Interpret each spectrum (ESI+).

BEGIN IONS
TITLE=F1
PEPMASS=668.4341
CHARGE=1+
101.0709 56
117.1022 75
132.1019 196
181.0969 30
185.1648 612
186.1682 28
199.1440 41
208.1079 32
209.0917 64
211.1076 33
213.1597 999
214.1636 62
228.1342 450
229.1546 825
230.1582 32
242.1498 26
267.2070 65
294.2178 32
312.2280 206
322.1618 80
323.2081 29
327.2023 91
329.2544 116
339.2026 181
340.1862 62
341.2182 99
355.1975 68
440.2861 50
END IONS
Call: Small ions: 132.1019 C6H14NO2+, 117.1022 C5H13N2O+, 101.0709 C4H9N2O+. It comes off at 3.1 min.

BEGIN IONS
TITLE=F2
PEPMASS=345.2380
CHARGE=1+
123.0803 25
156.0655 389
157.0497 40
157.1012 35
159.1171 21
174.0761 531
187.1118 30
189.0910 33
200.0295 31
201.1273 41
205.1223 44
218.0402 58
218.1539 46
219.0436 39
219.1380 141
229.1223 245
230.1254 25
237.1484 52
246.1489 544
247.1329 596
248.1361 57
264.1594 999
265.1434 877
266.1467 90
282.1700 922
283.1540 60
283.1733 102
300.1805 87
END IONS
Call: Ion C17H33N2O5+, likely [M+H]+ of C17H32N2O5; structure open. Likely class: Carboxylic acids and derivatives. This scan alone may not settle the call. It comes off at 3.1 min.

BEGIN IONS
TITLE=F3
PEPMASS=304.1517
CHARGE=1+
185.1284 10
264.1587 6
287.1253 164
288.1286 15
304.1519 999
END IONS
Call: Losses from the precursor: NH3 to 287.1253. Ion formula probably C15H23NNaO4+. It comes off at 3.8 min.

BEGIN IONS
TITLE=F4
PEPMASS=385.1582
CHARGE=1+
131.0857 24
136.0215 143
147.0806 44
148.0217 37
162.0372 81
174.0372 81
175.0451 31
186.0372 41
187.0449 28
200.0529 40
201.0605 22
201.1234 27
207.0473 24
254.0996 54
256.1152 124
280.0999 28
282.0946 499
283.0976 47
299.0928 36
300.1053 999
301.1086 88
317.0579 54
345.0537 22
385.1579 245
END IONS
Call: Losses from the precursor: C5H7NO3 to 256.1152. Candidate ion formulas, none certain: C21H25N2O3S+ (84% of fragment height). The first would be C21H24N2O3S as [M+H]+. It comes off at 2.8 min.

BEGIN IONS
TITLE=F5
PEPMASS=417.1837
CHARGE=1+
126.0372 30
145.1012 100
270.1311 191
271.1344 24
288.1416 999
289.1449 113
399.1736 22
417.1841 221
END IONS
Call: Losses from the precursor: C5H7NO3 to 288.1416. Small ions: 145.1012 C11H13+. Candidate ion formulas, none certain: C22H29N2O4S+ (100% of fragment height). The first would be C22H28N2O4S as [M+H]+. It comes off at 3.1 min.

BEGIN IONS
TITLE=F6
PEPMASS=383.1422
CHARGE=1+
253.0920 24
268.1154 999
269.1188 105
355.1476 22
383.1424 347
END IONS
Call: Candidate ion formulas, none certain: C21H23N2O3S+ (100% of fragment height). The first would be C21H22N2O3S as [M+H]+. It comes off at 3.9 min.

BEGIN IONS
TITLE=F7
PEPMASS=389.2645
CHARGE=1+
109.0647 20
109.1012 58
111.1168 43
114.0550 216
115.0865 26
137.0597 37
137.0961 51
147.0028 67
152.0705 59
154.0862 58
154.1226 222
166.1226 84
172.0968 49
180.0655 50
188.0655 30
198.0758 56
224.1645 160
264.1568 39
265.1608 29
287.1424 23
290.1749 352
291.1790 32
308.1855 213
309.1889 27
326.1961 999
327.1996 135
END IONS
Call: Small ions: 166.1226 C10H16NO+, 154.1226 C9H16NO+, 154.0862 C8H12NO2+, 152.0705 C8H10NO2+, 137.0961 C9H13O+, 114.0550 C5H8NO2+, 109.1012 C8H13+. Candidate ion formulas, none certain: C19H37N2O6+ (88% of fragment height). It comes off at 3.9 min.

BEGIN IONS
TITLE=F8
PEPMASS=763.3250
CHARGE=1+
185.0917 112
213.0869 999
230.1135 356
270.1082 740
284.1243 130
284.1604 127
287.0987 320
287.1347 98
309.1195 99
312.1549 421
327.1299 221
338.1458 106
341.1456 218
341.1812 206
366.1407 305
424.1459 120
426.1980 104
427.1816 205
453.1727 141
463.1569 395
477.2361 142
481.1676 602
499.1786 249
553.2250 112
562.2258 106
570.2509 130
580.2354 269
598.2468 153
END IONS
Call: Not annotated. It comes off at 2.8 min.

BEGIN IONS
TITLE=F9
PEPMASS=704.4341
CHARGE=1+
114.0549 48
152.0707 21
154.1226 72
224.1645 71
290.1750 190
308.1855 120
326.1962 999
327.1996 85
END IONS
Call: [2M+NH4]+ of C17H29NO6, probably CCC=C(C)C(O)C(C)C(=O)NCC(=O)C(C)C(O)C(C)C(=O)O. Likely class: Hydroxy acids and derivatives. Another ion of the same compound would help confirm this. It comes off at 3.8 min.

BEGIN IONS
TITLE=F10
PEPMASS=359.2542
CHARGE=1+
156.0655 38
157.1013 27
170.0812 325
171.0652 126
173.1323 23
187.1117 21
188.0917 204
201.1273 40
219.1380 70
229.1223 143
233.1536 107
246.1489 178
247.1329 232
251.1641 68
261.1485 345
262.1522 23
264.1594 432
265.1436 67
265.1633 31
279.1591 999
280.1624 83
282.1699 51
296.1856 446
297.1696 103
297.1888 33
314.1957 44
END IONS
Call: Small ions: 171.0652 C8H11O4+, 170.0812 C8H12NO3+. It comes off at 3.8 min.

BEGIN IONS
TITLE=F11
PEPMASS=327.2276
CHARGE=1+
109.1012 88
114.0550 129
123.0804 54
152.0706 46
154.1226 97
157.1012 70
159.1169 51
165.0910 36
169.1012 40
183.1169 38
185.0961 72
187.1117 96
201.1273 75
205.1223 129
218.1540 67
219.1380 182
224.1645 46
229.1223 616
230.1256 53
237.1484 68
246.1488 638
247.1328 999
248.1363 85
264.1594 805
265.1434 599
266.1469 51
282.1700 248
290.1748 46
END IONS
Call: Losses from the precursor: C2H7N to 282.1700. Small ions: 159.1169 C12H15+, 154.1226 C9H16NO+, 123.0804 C8H11O+, 114.0550 C5H8NO2+, 109.1012 C8H13+. It comes off at 3.9 min.

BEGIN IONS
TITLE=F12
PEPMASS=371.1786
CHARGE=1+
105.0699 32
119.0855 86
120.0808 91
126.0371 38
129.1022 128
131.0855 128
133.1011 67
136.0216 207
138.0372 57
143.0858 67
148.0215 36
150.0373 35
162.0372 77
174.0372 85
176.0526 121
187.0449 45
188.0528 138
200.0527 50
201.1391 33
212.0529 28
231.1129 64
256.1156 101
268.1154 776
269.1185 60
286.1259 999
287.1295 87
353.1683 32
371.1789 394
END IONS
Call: Ion C21H27N2O2S+, likely [M+H]+ of C21H26N2O2S; structure open. It comes off at 2.8 min.

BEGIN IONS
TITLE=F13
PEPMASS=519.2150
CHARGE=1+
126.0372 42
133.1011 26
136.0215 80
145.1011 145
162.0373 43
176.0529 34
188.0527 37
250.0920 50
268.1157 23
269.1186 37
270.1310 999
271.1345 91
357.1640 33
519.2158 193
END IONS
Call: Small ions: 145.1011 C11H13+. Candidate ion formulas, none certain: C26H35N2O7S+ (96% of fragment height). It comes off at 3.7 min.

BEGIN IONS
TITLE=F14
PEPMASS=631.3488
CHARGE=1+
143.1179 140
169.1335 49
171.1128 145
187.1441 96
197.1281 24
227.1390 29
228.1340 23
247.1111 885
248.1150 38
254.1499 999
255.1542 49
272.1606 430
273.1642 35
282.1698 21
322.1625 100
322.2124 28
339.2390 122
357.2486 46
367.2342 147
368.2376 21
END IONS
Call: Small ions: 171.1128 C8H15N2O2+, 143.1179 C7H15N2O+. It comes off at 3.1 min.

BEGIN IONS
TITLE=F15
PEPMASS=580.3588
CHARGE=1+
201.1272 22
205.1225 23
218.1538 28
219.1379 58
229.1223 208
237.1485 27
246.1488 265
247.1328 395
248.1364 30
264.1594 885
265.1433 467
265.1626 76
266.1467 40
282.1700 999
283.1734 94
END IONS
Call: Ion formula probably C30H50N3O8+. It comes off at 3.9 min.

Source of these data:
Species: Streptomyces sp.
Mass spectrometer: Q Exactive
This injection: method: C18 reversed phase, positive mode DDA, Q Exactive; material: culture extract; time: 14 days; extract: methanol; medium: ISP-2 agar
Study: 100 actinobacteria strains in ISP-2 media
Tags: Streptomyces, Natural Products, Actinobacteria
